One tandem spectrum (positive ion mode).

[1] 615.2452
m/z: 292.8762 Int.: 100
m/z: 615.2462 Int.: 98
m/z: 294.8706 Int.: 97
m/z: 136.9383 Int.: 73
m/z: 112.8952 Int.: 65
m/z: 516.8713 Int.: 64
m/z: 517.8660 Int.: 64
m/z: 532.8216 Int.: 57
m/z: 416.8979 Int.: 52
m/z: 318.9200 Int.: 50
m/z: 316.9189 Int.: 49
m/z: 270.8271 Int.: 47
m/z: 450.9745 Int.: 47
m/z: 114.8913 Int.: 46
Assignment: Composition C33H35N4O8+; not identified further. This scan alone may not settle the call. Some main peaks are unassigned, so the spectrum may be mixed. It comes off at 0.4 min.

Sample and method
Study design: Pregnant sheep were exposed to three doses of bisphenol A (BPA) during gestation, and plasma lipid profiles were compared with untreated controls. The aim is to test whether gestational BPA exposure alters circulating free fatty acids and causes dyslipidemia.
Run details: run type: pooled QC
Project: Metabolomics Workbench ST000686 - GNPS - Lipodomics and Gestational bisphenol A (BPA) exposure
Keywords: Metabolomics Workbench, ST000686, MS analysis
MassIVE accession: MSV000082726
